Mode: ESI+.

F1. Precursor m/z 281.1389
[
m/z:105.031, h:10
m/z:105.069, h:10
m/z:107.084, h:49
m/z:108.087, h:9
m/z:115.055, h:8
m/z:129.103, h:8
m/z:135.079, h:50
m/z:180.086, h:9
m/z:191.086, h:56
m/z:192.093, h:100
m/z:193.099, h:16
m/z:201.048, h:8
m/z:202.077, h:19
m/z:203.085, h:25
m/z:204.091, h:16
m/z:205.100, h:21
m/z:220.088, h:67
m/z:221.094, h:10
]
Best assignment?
Mass differences fit C6H10O4 to 135.079. Candidate ion formulas, none certain: C16H17N4O+, score 0.31. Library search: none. RT 9.1 min.

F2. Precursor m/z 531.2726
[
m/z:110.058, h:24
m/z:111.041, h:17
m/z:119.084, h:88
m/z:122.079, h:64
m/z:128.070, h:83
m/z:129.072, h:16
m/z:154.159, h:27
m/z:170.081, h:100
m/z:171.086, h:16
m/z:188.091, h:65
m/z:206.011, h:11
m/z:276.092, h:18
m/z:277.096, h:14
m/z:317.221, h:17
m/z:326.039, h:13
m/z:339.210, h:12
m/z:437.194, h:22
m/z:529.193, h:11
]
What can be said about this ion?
Small ions: 154.159 C10H20N+, 122.079 C4H12NO3+. No formula scored well. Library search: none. RT 9.1 min.

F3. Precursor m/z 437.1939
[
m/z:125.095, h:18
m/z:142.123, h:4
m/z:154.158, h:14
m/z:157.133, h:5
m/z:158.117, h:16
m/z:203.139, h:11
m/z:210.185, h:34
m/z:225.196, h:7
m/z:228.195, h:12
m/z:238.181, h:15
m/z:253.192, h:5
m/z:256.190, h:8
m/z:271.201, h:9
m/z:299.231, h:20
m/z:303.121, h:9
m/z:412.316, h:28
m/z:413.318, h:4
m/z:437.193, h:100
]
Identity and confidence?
Best ion formula, uncertain: C24H30NaO6+. A better scan would help confirm this. Much of the strong signal is not assigned to this ion. RT 9.4 min.

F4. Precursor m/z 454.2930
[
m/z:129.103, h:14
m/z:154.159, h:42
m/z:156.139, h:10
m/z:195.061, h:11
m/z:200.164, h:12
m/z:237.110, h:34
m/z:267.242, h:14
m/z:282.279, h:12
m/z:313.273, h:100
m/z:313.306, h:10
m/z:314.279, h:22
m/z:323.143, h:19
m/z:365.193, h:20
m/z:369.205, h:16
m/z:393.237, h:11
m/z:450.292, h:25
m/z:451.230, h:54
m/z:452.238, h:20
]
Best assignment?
A weak lead: LPE 16:0, C21H44NO7P, [M+H]+. A better scan would help confirm this. Confidence 0.73. RT 10.7 min.
Assigned peaks: 154.159 C10H20N+; 200.164 C11H22NO2+; 237.110 C13H17O4+; 282.279 C18H36NO+; 313.273 C19H37O3+; 313.306 C20H41O2+; 393.237 C19H38O6P+ (C2H7NO lost)

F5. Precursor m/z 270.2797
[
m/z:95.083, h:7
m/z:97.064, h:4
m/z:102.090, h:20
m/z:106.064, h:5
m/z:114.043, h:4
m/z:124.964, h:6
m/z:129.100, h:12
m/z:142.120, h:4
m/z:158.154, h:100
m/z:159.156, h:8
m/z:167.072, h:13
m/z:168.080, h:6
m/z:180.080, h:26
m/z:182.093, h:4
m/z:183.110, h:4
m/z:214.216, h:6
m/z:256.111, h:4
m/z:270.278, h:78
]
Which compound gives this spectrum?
C17H36NO+; most likely C17H35NO as [M+H]+. No structure assigned. A better scan would help confirm this. Confidence 0.74. RT 11.5 min.
Structure candidates for C17H35NO [M+H]+, most likely first: N-octylnonanamide, CCCCCCCCNC(=O)CCCCCCCC, p=0.10; N-(2-ethylhexyl)-3,5,5-trimethylhexanamide, CCCCC(CC)CNC(=O)CC(C)CC(C)(C)C, p=0.07; 7-methyl-N-octyloctanamide, CCCCCCCCNC(=O)CCCCCC(C)C, p=0.05; not listed, p=0.78
Assigned peaks: 95.083 C7H11+; 102.090 C5H12NO+; 158.154 C9H20NO+; 214.216 C13H28NO+ (C4H8 lost); 270.278 C17H36NO+ precursor

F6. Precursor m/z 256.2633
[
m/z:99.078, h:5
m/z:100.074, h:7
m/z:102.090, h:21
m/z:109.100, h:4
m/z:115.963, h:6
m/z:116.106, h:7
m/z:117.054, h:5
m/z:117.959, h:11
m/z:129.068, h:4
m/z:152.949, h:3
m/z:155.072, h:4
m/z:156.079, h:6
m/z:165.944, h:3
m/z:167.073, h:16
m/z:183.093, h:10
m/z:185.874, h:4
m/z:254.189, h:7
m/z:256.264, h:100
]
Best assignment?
Best ion formula, uncertain: C16H34NO+. A better scan would help confirm this. RT 12.4 min.

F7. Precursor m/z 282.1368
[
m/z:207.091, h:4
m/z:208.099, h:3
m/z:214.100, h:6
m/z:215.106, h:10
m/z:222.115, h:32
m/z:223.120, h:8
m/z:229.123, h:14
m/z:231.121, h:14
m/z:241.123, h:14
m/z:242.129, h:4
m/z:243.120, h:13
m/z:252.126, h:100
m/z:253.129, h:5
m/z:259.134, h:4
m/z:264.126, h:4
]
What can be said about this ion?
Mass differences fit CH2O to 252.126, C2H4O2 to 222.115. No formula scored well. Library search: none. RT 12.5 min.

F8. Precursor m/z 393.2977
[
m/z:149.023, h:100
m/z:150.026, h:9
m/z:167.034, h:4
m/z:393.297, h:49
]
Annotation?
C22H42NaO4+; most likely C22H42O4 as [M+Na]+. No structure assigned. RT 14.4 min.

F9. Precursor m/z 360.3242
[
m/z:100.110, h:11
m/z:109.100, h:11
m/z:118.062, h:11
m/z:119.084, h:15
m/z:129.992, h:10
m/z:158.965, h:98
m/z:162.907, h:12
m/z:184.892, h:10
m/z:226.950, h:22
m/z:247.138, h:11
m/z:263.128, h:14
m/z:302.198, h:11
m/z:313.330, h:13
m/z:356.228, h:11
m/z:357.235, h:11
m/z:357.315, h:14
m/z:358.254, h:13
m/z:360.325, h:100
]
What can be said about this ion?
Best ion formula, uncertain: C22H43NNaO+. This ion alone may not settle the call. RT 14.6 min.

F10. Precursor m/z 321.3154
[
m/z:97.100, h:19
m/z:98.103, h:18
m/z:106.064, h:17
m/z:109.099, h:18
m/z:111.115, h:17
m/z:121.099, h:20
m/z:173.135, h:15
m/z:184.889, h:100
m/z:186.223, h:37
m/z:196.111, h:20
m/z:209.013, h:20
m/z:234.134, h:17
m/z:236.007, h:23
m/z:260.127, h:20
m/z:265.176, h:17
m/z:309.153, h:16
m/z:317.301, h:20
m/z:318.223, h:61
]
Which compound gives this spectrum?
Small ions: 111.115 C8H15+, 97.100 C7H13+. No formula scored well. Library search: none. RT 14.6 min.

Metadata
Sample origin: Photorhabdus or Xenorhabdus
Mass spectrometer: impact
Preparation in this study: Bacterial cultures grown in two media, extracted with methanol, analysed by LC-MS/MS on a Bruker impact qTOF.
Extract: methanol
Material: bacterial culture extract
Method: Bruker impact qTOF LC-MS/MS
Study: PhotoXeno Thai screen
Keywords: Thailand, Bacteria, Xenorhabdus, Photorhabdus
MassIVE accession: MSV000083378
